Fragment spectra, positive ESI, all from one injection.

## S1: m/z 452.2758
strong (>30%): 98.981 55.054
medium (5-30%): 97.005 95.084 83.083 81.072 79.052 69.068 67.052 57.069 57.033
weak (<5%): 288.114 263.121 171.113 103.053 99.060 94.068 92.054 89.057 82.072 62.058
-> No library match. Formula: undetermined. Low-mass fragments fit 69.068 C5H9+, 57.069 C4H9+, 57.033 C3H5O+, 55.054 C4H7+. It comes off at 2.1 min.

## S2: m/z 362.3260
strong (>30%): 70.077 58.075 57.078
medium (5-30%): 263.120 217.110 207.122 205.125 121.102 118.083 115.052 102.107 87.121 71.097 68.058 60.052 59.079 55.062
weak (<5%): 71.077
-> Best ion formula, uncertain: C20H44NO4+. A better scan would help confirm this. Much of the strong signal is not assigned to this ion. It comes off at 2.0 min.

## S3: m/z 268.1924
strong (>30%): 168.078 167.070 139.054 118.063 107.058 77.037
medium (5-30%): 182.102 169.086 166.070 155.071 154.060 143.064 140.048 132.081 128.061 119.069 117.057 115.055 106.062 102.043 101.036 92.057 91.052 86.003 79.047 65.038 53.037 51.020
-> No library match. Ranked ion formulas (unconfirmed): C15H26NO3+ 0.22. It comes off at 2.0 min.

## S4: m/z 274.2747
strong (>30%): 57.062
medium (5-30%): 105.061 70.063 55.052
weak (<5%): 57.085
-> Composition C16H36NO2+; not identified further. A better scan would help confirm this. Much of the strong signal is not assigned to this ion. It comes off at 2.0 min.

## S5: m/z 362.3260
strong (>30%): 70.063 58.064 [C3H8N+] 57.068 [C4H9+] 55.053 [C4H7+]
medium (5-30%): 314.732 84.079 [C5H10N+] 68.058 56.050 [C3H6N+]
weak (<5%): 146.121
-> Ion C20H44NO4+, likely [M+H]+ of C20H43NO4; structure open. It comes off at 2.0 min.
Structure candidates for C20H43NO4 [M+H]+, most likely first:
CCCCCCCCCCCCN(CCOCCO)CCOCCO (12%)
other (88%)

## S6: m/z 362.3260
strong (>30%): 70.077 57.079
medium (5-30%): 311.805 175.152 165.128 [C11H17O+] 116.076 98.117 95.078 91.071 77.051 55.065
weak (<5%): 261.162 244.128 84.099 56.063
-> Best ion formula, uncertain: C20H44NO4+. A better scan would help confirm this. It comes off at 2.1 min.

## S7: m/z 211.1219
strong (>30%): 167.075 139.052 [C11H7+ (loss of C3H8N2)] 91.052 80.049 [C5H6N+] 70.065 [C4H8N+] 66.042 65.039 [C5H5+]
medium (5-30%): 168.078 166.059 156.081 [C11H10N+ (loss of C3H5N)] 155.068 140.052 129.061 118.063 117.058 115.055 [C9H7+ (loss of C5H8N2)] 115.035 113.036 92.057 88.015 77.037 [C6H5+] 75.024 74.014 64.029 63.023 [C5H3+] 62.015 52.026 51.023 [C4H3+]
-> Ion C14H15N2+, likely [M+H]+ of C14H14N2; structure open. A better scan would help confirm this. It comes off at 1.9 min.

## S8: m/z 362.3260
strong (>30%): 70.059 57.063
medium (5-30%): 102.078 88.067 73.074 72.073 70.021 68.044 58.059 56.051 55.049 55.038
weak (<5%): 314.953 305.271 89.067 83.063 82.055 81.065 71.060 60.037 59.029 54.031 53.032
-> Best ion formula, uncertain: C20H44NO4+. A better scan would help confirm this. Much of the strong signal is not assigned to this ion. It comes off at 2.0 min.

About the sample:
Species: Antarctic bacteria
Mass spectrometer: Agilent QTOF
Sample: medium: CGA
Title: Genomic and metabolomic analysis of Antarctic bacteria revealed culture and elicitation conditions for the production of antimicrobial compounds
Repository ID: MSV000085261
